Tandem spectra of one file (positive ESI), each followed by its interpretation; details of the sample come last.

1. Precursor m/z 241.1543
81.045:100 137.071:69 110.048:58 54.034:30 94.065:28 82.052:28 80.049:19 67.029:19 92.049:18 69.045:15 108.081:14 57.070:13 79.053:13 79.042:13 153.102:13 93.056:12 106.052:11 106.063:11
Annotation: Ion C12H21N2O3+, likely [M+H]+ of C12H20N2O3; structure open. Elutes at 7.4 min.
Candidates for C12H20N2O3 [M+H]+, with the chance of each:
  CCC(C)(O)c1cnc(CC(C)C)c(=O)n1O, p=23%
  Neohydroxyaspergillic Acid, CC(C)Cc1ncc(C(O)C(C)C)n(O)c1=O, p=19%
  other, p=58%
Peak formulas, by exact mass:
  153.102 C8H13N2O+
  137.071 C7H9N2O+
  110.048 C5H6N2O+•
  108.081 C7H10N+
  106.052 C6H6N2+•
  94.065 C6H8N+
  92.049 C6H6N+
  81.045 C4H5N2+
  80.049 C5H6N+
  79.042 C5H5N+•
  69.045 C3H5N2+
  67.029 C3H3N2+
  57.070 C4H9+
  54.034 C3H4N+

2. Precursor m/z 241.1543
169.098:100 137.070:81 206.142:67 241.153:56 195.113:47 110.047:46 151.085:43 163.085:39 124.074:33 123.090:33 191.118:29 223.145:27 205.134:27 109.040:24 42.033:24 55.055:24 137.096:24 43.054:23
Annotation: Ion C12H21N2O3+, likely [M+H]+ of C12H20N2O3; structure open. Elutes at 7.4 min.
Candidates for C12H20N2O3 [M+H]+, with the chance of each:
  CCC(C)(O)c1cnc(CC(C)C)c(=O)n1O, p=14%
  Neohydroxyaspergillic Acid, CC(C)Cc1ncc(C(O)C(C)C)n(O)c1=O, p=13%
  other, p=73%
Peak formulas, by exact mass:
  241.153 C12H21N2O3+ precursor
  223.145 C12H19N2O2+
  206.142 C12H18N2O+•
  205.134 C12H17N2O+
  195.113 C10H15N2O2+
  191.118 C11H15N2O+
  169.098 C8H13N2O2+
  163.085 C9H11N2O+
  137.096 C9H13O+
  137.070 C7H9N2O+
  110.047 C5H6N2O+•
  109.040 C5H5N2O+
  55.055 C4H7+
  43.054 C3H7+
  42.033 C2H4N+

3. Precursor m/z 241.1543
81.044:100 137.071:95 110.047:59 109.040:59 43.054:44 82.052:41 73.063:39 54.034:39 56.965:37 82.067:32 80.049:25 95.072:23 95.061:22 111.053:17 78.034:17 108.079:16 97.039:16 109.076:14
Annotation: Ion C12H21N2O3+, likely [M+H]+ of C12H20N2O3; structure open. Elutes at 7.4 min.
Candidates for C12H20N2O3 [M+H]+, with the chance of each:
  CCC(C)(O)c1cnc(CC(C)C)c(=O)n1O, p=23%
  Neohydroxyaspergillic Acid, CC(C)Cc1ncc(C(O)C(C)C)n(O)c1=O, p=19%
  other, p=58%
Peak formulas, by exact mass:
  137.071 C7H9N2O+
  110.047 C5H6N2O+•
  109.076 C6H9N2+
  109.040 C5H5N2O+
  97.039 C4H5N2O+
  95.061 C5H7N2+
  81.044 C4H5N2+
  80.049 C5H6N+
  78.034 C5H4N+
  54.034 C3H4N+
  43.054 C3H7+

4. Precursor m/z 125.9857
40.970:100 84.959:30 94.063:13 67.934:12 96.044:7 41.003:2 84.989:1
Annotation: Likely inorganic or metal-containing ion. This scan alone may not settle the call. Elutes at 7.4 min.

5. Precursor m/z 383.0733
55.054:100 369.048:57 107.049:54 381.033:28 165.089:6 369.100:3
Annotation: Ion formula probably C18H16NaO8+. Elutes at 7.4 min.
Peak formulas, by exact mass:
  107.049 C7H7O+
  55.054 C4H7+

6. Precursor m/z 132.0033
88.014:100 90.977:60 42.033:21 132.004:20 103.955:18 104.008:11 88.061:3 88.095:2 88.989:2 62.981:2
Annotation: Likely inorganic or metal-containing ion. This scan alone may not settle the call. Elutes at 7.5 min.

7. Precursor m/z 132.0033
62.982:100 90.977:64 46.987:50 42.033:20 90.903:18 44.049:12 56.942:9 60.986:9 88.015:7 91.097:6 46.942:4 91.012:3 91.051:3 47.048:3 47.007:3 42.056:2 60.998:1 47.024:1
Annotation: Likely inorganic or metal-containing ion. Elutes at 7.5 min.

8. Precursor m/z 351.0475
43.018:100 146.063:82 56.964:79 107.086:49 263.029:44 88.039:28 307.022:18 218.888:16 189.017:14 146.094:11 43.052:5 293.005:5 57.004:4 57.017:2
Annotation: Composition C17H12NaO7+; not identified further. This scan alone may not settle the call. Much of the strong signal is not assigned to this ion. Elutes at 7.5 min.

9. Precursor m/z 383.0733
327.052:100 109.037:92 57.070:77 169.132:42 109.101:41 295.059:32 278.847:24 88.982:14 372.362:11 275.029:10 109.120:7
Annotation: Ion formula probably C18H16NaO8+. This scan alone may not settle the call. Elutes at 7.5 min.

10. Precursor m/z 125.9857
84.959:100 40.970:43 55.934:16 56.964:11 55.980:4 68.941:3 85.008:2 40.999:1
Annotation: Likely inorganic or metal-containing ion. Elutes at 7.5 min.

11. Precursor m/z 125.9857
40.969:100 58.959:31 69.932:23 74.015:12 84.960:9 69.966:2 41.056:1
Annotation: Likely inorganic or metal-containing ion. This scan alone may not settle the call. Elutes at 7.5 min.

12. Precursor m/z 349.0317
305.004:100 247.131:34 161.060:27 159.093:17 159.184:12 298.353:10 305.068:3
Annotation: Ion C17H10NaO7+, likely [M+Na]+ of C17H10O7; structure open. Another ion of the same compound would help confirm this. Elutes at 7.5 min.

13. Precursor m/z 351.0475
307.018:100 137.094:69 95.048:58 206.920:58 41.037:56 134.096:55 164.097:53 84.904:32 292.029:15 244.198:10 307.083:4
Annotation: Composition C17H12NaO7+; not identified further. This scan alone may not settle the call. Much of the strong signal is not assigned to this ion. Elutes at 7.5 min.

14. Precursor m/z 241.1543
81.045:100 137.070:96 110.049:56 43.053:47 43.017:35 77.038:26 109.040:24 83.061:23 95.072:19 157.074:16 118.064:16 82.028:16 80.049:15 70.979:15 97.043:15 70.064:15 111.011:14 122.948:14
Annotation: Ion formula probably C12H21N2O3+. Elutes at 7.5 min.
Candidates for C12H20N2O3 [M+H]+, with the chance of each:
  Neohydroxyaspergillic Acid, CC(C)Cc1ncc(C(O)C(C)C)n(O)c1=O, p=22%
  CC(C)Cc1ncc(C(O)C(C)C)[n+]([O-])c1O, p=10%
  Pirbuterol, CC(C)(C)NCC(O)c1ccc(O)c(CO)n1, p=4%
  other, p=64%
Peak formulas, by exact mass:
  137.070 C7H9N2O+
  118.064 C8H8N+
  109.040 C5H5N2O+
  83.061 C4H7N2+
  82.028 C4H4NO+
  81.045 C4H5N2+
  80.049 C5H6N+
  77.038 C6H5+
  43.053 C3H7+
  43.017 C2H3O+

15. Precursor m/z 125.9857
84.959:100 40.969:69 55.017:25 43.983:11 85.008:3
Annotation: Likely inorganic or metal-containing ion. Elutes at 7.5 min.

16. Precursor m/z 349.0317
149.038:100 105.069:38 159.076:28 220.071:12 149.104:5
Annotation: Ion C17H10NaO7+, likely [M+Na]+ of C17H10O7; structure open. Another ion of the same compound would help confirm this. Elutes at 7.5 min.

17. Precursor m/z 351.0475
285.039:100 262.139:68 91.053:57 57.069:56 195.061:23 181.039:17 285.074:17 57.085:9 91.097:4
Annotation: Composition C17H12NaO7+; not identified further. This scan alone may not settle the call. Elutes at 7.5 min.

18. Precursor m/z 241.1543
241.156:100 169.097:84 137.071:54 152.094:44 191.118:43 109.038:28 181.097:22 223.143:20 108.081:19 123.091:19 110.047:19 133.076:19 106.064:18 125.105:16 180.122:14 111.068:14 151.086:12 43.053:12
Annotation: Precursor loses H2O to 223.143. Tentative formulas, best first: C12H21N2O3+ (78% of fragment height). The first would be C12H20N2O3 as [M+H]+. Assuming C12H21N2O3+: peaks explained: 223.143 C12H19N2O2+, 191.118 C11H15N2O+, 181.097 C9H13N2O2+, 169.097 C8H13N2O2+, 151.086 C8H11N2O+, 137.071 C7H9N2O+, 123.091 C7H11N2+, 108.081 C7H10N+, 106.064 C7H8N+, 43.053 C3H7+. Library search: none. Elutes at 7.5 min.

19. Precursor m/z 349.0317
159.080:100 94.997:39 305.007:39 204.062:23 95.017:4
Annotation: Composition C17H10NaO7+; not identified further. Another ion of the same compound would help confirm this. Much of the strong signal is not assigned to this ion. Elutes at 7.5 min.

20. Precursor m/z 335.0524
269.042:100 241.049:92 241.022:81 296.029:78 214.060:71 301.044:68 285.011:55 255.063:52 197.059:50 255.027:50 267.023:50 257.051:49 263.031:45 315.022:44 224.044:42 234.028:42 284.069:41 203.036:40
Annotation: Ion formula probably C17H12NaO6+. Elutes at 7.6 min.

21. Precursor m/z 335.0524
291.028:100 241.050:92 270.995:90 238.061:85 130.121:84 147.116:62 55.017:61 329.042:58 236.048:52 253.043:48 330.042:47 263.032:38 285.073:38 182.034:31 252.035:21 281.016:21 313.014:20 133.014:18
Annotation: Ion formula probably C17H12NaO6+. Elutes at 7.7 min.

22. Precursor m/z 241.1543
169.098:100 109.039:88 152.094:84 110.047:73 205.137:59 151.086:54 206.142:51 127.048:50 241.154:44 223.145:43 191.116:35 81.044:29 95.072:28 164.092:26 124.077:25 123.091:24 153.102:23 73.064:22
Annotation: Ion C12H21N2O3+, likely [M+H]+ of C12H20N2O3; structure open. This scan alone may not settle the call. Elutes at 7.7 min.
Candidates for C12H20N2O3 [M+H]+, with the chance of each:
  CCC(C)(O)c1cnc(CC(C)C)c(=O)n1O, p=18%
  Neohydroxyaspergillic Acid, CC(C)Cc1ncc(C(O)C(C)C)n(O)c1=O, p=16%
  other, p=66%
Peak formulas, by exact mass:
  241.154 C12H21N2O3+ precursor
  223.145 C12H19N2O2+
  206.142 C12H18N2O+•
  153.102 C8H13N2O+
  152.094 C8H12N2O+•
  151.086 C8H11N2O+
  123.091 C7H11N2+
  110.047 C5H6N2O+•
  109.039 C5H5N2O+
  81.044 C4H5N2+

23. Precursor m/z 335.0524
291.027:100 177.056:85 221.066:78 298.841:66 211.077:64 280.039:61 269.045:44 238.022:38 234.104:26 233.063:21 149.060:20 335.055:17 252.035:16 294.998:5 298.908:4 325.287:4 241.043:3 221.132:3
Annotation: Composition C17H12NaO6+; not identified further. This scan alone may not settle the call. Elutes at 7.7 min.

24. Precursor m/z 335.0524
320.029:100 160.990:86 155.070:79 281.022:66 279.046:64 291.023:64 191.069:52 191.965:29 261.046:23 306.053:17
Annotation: Ion C17H12NaO6+, likely [M+Na]+ of C17H12O6; structure open. Elutes at 7.7 min.

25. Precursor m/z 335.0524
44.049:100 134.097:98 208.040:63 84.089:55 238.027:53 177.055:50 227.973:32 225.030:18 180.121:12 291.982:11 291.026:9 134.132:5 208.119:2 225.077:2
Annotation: Composition C17H12NaO6+; not identified further. This scan alone may not settle the call. Much of the strong signal is not assigned to this ion. Elutes at 7.8 min.

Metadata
Species: Aspergillus section Flavi
Instrument: Agilent Quadrupole Time-of-Flight LC/MS
Medium: Czapek yeast agar (CYA)
Extract: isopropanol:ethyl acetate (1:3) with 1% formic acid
Time: 7 days
Material: agar culture plugs
Data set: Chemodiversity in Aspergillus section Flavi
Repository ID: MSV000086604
